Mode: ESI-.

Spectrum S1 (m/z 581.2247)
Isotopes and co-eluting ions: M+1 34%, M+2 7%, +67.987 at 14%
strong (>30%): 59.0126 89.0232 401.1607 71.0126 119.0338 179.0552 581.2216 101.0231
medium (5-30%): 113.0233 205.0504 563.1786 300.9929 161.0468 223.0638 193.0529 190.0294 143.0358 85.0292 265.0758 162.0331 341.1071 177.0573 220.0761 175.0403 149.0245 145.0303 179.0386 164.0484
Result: Ion formula probably C28H37O13-. This spectrum alone may not be enough to confirm it. Retention time: 5.5 min. CE 40.
Peaks: 59.0126: C2H3O2- | 71.0126: C3H3O2- | 85.0292: C4H5O2- | 89.0232: C3H5O3- | 101.0231: C4H5O3- | 113.0233: C5H5O3- | 119.0338: C4H7O4- | 179.0552: C6H11O6- | 341.1071: C12H21O11- | 581.2216: precursor

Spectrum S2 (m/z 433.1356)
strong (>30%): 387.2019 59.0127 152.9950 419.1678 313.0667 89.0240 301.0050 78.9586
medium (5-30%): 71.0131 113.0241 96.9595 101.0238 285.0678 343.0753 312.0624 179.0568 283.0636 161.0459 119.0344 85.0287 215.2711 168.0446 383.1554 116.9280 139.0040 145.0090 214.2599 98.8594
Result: Ion formula probably C18H25O12-. The spectrum may be mixed. Retention time: 5.5 min. CE 40.

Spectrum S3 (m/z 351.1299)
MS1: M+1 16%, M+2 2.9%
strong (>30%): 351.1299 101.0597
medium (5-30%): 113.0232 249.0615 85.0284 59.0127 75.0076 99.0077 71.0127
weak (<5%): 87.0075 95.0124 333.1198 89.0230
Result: Formula candidates: C15H19N4O6- (score 0.14, explains 94%). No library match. Retention time: 5.5 min. CE 40.

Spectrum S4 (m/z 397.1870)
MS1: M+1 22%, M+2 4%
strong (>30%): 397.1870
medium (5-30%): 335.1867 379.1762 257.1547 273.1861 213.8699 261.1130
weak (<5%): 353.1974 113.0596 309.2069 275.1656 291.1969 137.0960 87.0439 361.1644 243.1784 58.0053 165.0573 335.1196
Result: No confident formula. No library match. Retention time: 5.5 min. CE 40.

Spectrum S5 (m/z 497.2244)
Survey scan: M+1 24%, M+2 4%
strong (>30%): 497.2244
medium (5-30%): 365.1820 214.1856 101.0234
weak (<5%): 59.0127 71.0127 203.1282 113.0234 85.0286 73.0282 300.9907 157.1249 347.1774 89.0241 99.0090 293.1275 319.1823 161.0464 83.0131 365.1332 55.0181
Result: No confident formula. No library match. Retention time: 5.5 min. CE 40.

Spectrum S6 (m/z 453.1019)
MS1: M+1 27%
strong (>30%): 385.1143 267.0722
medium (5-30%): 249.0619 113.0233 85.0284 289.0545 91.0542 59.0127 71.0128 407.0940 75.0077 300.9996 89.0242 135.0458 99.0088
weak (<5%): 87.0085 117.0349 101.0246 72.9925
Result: Ion formula probably C18H22NaO12-. Another ion of the same compound would help confirm this. Retention time: 5.5 min. CE 40.

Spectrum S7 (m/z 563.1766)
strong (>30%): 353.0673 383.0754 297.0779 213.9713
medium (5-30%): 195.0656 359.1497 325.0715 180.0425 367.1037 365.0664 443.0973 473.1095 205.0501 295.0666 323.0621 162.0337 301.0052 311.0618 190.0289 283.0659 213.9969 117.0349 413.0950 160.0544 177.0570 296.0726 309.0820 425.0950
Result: Ion formula probably C27H31O13-. Another ion of the same compound would help confirm this. The spectrum may be mixed. Retention time: 5.5 min. CE 40.

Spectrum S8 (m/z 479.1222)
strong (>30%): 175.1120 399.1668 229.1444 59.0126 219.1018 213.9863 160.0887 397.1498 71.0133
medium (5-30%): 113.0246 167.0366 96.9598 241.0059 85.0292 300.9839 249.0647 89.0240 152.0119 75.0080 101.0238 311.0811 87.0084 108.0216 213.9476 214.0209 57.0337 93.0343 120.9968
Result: No confident formula. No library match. The spectrum may be mixed. Retention time: 5.5 min. CE 40.

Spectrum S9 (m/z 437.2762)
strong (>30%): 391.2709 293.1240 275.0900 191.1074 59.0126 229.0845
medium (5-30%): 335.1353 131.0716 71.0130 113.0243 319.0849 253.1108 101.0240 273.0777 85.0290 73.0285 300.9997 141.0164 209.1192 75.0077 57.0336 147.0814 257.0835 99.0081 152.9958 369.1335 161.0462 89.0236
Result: No confident formula. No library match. The spectrum may be mixed. Retention time: 5.5 min. CE 40.

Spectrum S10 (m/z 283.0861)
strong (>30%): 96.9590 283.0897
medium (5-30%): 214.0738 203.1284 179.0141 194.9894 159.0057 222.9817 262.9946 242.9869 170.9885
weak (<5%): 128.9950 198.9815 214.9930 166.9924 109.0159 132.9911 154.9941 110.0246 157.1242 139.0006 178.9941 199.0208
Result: Ion formula probably C10H19O7S-. The spectrum may be mixed. Retention time: 5.5 min. CE 40.
Peaks: 96.9590: HO4S- | 203.1284: C10H19O4- (SO3 lost)

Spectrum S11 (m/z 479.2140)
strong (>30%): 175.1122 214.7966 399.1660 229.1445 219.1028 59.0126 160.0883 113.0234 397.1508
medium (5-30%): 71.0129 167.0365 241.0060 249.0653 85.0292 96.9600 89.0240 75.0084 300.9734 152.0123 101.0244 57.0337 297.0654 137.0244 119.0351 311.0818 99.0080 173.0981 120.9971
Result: No confident formula. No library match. The spectrum may be mixed. Retention time: 5.5 min. CE 40.

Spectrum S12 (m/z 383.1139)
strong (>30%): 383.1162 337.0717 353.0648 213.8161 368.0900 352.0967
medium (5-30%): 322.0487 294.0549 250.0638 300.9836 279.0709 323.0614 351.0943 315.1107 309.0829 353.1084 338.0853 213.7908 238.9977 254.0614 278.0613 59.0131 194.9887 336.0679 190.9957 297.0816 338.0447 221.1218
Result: No confident formula. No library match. The spectrum may be mixed. Retention time: 5.5 min. CE 40.

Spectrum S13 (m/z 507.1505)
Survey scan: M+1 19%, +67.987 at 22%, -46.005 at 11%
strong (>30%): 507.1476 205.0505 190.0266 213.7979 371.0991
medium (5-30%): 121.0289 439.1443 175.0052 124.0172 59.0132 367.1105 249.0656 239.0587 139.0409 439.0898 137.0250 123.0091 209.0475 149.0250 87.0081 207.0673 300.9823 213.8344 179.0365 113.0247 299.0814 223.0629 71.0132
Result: Ion formula probably C24H27O12-. Another ion of the same compound would help confirm this. Retention time: 5.5 min. CE 40.

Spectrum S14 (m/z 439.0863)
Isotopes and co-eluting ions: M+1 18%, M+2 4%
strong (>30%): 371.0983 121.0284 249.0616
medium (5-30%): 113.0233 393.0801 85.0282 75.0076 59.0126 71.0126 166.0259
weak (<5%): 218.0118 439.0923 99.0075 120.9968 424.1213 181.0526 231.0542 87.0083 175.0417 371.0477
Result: Ion formula C17H20NaO12-; adduct and structure open. Another ion of the same compound would help confirm this. Retention time: 5.5 min. CE 40.

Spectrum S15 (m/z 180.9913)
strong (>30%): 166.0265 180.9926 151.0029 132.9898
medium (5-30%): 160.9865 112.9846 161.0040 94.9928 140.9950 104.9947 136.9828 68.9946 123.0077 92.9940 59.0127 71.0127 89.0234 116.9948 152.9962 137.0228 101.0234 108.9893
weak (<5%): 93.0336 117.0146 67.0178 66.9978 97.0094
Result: No confident formula. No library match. The spectrum may be mixed. Retention time: 5.5 min. CE 40.

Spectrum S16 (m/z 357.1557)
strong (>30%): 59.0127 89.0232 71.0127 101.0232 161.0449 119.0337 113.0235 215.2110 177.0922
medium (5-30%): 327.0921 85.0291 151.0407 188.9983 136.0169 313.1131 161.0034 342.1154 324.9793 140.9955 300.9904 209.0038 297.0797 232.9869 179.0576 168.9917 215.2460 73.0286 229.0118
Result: Ion formula probably C17H25O8-. The spectrum may be mixed. Retention time: 5.5 min. CE 40.
Peaks: 59.0127: C2H3O2- | 71.0127: C3H3O2- | 73.0286: C3H5O2- | 85.0291: C4H5O2- | 89.0232: C3H5O3- | 101.0232: C4H5O3- | 113.0235: C5H5O3- | 119.0337: C4H7O4- | 161.0449: C6H9O5-

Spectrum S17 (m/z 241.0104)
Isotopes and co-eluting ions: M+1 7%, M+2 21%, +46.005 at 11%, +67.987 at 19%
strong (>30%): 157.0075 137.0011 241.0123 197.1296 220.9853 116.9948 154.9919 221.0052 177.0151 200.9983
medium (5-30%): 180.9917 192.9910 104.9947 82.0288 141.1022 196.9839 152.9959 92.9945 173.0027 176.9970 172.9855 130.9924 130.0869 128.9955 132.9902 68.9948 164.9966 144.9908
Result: No confident formula. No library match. Retention time: 5.5 min. CE 40.

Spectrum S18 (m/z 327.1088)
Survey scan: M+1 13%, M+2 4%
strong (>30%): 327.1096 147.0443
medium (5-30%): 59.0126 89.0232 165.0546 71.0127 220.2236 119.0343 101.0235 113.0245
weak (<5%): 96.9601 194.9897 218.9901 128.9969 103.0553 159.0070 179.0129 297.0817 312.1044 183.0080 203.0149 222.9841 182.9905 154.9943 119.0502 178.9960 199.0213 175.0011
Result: Precursor loses C6H10O5 to 165.0546, C6H12O6 to 147.0443. No confident formula. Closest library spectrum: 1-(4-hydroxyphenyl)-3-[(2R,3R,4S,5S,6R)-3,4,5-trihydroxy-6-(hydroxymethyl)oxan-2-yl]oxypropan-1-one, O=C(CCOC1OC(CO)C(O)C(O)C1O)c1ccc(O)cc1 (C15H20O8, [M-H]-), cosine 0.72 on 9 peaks; too weak to name it. Retention time: 5.5 min. CE 40.

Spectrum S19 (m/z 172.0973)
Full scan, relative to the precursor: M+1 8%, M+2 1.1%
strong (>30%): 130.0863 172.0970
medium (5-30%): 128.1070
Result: Tentatively N-acetyl-l-leucine, CC(=O)NC(CC(C)C)C(=O)O or a related isomer (C8H15NO3, [M-H]-). Retention time: 5.5 min. CE 40.
Peaks: 128.1070: C7H14NO- (CO2 lost) | 130.0863: C6H12NO2- (C2H2O lost) | 172.0970: precursor
Candidates for C8H15NO3 [M-H]-, with the chance of each: N-acetyl-l-leucine, CC(=O)NC(CC(C)C)C(=O)O (0.52) | N-Acetyl-allo-isoleucine, CCC(C)C(NC(C)=O)C(=O)O (0.19) | something else (0.29)

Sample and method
Sample origin: Triticum aestivum
Instrument: Thermo Q Exactive HF-X Orbitrap
This injection: method: negative polarity, C18; strain: Zhoumai 22; extract: 80% methanol; material: grain; sample source: wheat grains; cultivar: ZM22
Study: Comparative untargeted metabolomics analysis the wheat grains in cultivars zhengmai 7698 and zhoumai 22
